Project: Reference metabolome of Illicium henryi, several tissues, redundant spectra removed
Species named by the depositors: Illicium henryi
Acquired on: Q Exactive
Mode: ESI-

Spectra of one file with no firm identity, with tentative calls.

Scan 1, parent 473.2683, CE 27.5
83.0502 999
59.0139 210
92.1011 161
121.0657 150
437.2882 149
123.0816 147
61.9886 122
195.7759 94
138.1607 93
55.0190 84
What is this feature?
Tentative formulas, best first: C23H41N2O6S- (63% of fragment height); C31H37O4- (56% of fragment height). Small ions: 123.0816 C8H11O-, 121.0657 C8H9O-, 83.0502 C5H7O-, 59.0139 C2H3O2-, 55.0190 C3H3O-.

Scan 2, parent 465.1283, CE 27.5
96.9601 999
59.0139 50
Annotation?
Tentative formulas, best first: C15H29O14S- (85% of fragment height).

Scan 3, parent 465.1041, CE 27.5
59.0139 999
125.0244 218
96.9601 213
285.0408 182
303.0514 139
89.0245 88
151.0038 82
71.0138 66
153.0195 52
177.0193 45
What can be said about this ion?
Likely Taxifolin-3-glucoside, O=C1c2c(O)cc(O)cc2OC(c2ccc(O)c(O)c2)C1OC1OC(CO)C(O)C(O)C1O or a close isomer (C21H22O12, [M-H]-). Class: Flavonoids. Confidence 0.78.
Annotated peaks: 59.0139: C2H3O2-; 71.0138: C3H3O2-; 89.0245: C3H5O3-; 125.0244: C6H5O3-; 153.0195: C7H5O4-; 177.0193: C9H5O4-; 285.0408: C15H9O6-; 303.0514: C15H11O7-

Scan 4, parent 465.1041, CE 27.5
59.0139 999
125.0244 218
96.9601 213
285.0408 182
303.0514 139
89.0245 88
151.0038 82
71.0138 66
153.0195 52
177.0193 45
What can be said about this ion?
Likely Taxifolin-3-glucoside, O=C1c2c(O)cc(O)cc2OC(c2ccc(O)c(O)c2)C1OC1OC(CO)C(O)C(O)C1O or a close isomer (C21H22O12, [M-H]-). Class: Flavonoids. Confidence 0.78.
Annotated peaks: 59.0139: C2H3O2-; 71.0138: C3H3O2-; 89.0245: C3H5O3-; 125.0244: C6H5O3-; 153.0195: C7H5O4-; 177.0193: C9H5O4-; 285.0408: C15H9O6-; 303.0514: C15H11O7-

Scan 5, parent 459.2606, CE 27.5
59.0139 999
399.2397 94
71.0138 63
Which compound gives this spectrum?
Likely formula C23H40O9 ([M-H]-, ion C23H39O9-). Confidence 0.74.
Annotated peaks: 59.0139: C2H3O2-; 71.0138: C3H3O2-; 399.2397: C21H35O7- (C2H4O2 lost)

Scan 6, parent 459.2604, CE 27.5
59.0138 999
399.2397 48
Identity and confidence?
Likely formula C23H40O9 ([M-H]-, ion C23H39O9-). Confidence 0.74.
Annotated peaks: 59.0138: C2H3O2-; 399.2397: C21H35O7- (C2H4O2 lost)

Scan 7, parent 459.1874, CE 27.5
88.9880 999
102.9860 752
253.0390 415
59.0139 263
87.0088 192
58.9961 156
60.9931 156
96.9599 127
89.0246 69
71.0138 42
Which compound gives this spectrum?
Small ions: 89.0246 C3H5O3-, 87.0088 C3H3O3-, 59.0139 C2H3O2-.

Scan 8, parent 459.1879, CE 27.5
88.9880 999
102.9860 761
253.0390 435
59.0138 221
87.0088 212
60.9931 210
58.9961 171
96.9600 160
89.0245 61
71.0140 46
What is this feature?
Small ions: 89.0245 C3H5O3-, 87.0088 C3H3O3-, 59.0138 C2H3O2-.

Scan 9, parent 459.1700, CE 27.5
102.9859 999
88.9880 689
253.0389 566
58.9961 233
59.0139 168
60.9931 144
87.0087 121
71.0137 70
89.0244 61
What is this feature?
Tentative formulas, best first: C21H31O9S- (100% of fragment height). If right, neutral C21H32O9S, [M-H]-. If C21H31O9S-: main product ions: 253.0389 C8H13O7S-, 102.9859 C3H3O2S-, 89.0244 C3H5O3-, 88.9880 C2HO4-, 87.0087 C3H3O3-, 71.0137 C3H3O2-, 60.9931 CHO3-, 59.0139 C2H3O2-, 58.9961 C2H3S-.

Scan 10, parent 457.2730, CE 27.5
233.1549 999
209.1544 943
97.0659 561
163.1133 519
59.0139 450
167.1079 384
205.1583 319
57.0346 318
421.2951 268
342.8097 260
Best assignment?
Small ions: 163.1133 C11H15O-, 97.0659 C6H9O-, 59.0139 C2H3O2-, 57.0346 C3H5O-.

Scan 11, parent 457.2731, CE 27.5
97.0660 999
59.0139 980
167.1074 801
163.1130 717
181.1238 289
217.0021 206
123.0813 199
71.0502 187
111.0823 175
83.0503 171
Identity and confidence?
Small ions: 163.1130 C11H15O-, 123.0813 C8H11O-, 97.0660 C6H9O-, 83.0503 C5H7O-, 71.0502 C4H7O-, 59.0139 C2H3O2-.

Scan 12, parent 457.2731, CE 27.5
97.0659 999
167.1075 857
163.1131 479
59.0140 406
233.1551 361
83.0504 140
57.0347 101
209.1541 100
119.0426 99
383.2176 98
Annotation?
Small ions: 163.1131 C11H15O-, 97.0659 C6H9O-, 83.0504 C5H7O-, 59.0140 C2H3O2-, 57.0347 C3H5O-.

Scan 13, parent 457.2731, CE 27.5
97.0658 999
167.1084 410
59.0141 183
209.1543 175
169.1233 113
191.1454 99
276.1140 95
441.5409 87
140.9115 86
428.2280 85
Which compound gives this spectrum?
Small ions: 169.1233 C10H17O2-, 167.1084 C10H15O2-, 97.0658 C6H9O-, 59.0141 C2H3O2-.

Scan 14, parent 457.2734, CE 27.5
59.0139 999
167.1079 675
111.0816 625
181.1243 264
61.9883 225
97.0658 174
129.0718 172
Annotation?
Tentative formulas, best first: C23H41N2O5S- (91% of fragment height). Small ions: 111.0816 C7H11O-, 97.0658 C6H9O-, 59.0139 C2H3O2-.

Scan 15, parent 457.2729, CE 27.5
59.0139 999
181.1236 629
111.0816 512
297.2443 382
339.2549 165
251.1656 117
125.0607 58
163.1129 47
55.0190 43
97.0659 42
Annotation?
Tentative formulas, best first: C24H42O6P- (83% of fragment height). If right, neutral C24H43O6P, [M-H]-. If C24H42O6P-: main product ions: 297.2443 C18H33O3-, 251.1656 C15H23O3-, 181.1236 C11H17O2-, 163.1129 C11H15O-, 125.0607 C7H9O2-, 111.0816 C7H11O-, 97.0659 C6H9O-, 59.0139 C2H3O2-, 55.0190 C3H3O-.
